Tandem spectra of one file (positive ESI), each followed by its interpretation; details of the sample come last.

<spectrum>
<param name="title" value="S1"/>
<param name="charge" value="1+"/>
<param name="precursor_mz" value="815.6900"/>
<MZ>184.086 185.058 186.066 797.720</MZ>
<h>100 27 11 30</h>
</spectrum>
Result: A weak lead: SM 42:2;O2, C47H93N2O6P, [M+H]+. The selected precursor is its M+2 isotope peak. Confidence 0.56. Retention time: 23.5 min.

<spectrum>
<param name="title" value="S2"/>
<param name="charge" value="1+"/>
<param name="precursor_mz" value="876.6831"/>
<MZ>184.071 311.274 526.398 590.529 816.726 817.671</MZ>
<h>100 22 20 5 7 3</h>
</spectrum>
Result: Ion formula probably C52H95NO7P+. Retention time: 23.9 min.

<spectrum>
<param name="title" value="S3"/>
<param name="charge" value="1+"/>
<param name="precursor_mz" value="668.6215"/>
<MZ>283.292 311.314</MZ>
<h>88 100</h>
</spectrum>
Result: Ion formula probably C41H82NO5+. This scan alone may not settle the call. Some main peaks are unassigned, so the spectrum may be mixed. Retention time: 23.8 min.

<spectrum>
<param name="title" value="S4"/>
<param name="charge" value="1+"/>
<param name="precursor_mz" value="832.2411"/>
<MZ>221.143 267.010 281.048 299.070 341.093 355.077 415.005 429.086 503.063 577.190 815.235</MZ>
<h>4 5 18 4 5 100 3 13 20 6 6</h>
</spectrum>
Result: Likely siloxane background ion. This scan alone may not settle the call. Confidence 0.93. Retention time: 23.7 min.

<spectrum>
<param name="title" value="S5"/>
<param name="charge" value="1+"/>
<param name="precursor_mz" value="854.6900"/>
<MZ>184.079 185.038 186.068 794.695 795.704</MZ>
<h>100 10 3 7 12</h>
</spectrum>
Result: Ion formula probably C50H95NO7P+. The selected precursor is its M+2 isotope peak. Retention time: 24.0 min.

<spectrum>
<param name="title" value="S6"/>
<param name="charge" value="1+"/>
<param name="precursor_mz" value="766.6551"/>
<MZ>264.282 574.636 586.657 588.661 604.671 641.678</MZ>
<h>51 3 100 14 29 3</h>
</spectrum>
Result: The ion is C46H88NO7+. This scan alone may not settle the call. Retention time: 23.6 min.

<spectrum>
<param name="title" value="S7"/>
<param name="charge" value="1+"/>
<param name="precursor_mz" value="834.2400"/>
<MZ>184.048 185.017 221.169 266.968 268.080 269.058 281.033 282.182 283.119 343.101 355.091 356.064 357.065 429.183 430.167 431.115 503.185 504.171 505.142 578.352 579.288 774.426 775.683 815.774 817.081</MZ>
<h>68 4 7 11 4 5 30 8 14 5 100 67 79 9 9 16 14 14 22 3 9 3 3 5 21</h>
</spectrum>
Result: Likely siloxane background ion. This scan alone may not settle the call. Confidence 0.93. Retention time: 23.7 min.

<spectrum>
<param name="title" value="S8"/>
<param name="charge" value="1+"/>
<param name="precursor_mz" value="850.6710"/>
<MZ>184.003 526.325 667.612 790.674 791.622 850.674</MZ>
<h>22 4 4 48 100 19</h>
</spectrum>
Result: A weak lead: PC O-42:5, C50H92NO7P, [M+H]+. This scan alone may not settle the call. Confidence 0.69. Retention time: 23.9 min.

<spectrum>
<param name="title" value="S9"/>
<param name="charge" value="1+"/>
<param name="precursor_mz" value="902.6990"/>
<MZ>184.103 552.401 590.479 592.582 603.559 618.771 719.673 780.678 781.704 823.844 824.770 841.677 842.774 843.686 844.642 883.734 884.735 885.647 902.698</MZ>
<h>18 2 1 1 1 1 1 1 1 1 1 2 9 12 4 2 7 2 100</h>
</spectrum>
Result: Ion formula probably C54H97NO7P+. This scan alone may not settle the call. Retention time: 23.9 min.

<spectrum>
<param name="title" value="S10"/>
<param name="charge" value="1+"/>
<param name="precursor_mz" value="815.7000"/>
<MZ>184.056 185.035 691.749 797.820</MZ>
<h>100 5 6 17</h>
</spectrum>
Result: Ion formula probably C47H96N2O6P+. Some main peaks are unassigned, so the spectrum may be mixed. Retention time: 23.9 min.

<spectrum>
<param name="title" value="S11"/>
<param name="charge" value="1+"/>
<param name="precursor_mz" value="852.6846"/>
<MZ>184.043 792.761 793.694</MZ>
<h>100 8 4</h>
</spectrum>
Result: Ion formula probably C50H95NO7P+. This scan alone may not settle the call. Retention time: 24.0 min.

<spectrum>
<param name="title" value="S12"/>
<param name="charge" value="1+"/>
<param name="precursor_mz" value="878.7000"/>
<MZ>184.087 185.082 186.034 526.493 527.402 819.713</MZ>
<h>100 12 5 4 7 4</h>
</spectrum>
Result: Ion formula probably C52H97NO7P+. This scan alone may not settle the call. Retention time: 23.8 min.

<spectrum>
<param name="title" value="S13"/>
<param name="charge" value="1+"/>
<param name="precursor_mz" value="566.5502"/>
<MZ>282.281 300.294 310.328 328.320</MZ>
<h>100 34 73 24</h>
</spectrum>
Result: Ion formula probably C36H72NO3+. Retention time: 23.5 min.

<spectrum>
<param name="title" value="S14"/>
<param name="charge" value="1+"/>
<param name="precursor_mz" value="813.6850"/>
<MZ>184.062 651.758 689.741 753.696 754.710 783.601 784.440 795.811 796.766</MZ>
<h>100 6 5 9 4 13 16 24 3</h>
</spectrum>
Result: Likely the lipid SM 42:2;O2 (C47H93N2O6P, [M+H]+). This scan alone may not settle the call. Confidence 0.74. Retention time: 23.9 min.

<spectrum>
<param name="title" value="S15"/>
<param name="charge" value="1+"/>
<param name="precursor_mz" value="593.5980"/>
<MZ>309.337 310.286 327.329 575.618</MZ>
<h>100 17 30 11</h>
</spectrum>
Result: The ion is C38H77N2O2+. This scan alone may not settle the call. Retention time: 24.0 min.

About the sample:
Sample origin: Homo sapiens
Acquired on: LTQ Velos ETD
Sample: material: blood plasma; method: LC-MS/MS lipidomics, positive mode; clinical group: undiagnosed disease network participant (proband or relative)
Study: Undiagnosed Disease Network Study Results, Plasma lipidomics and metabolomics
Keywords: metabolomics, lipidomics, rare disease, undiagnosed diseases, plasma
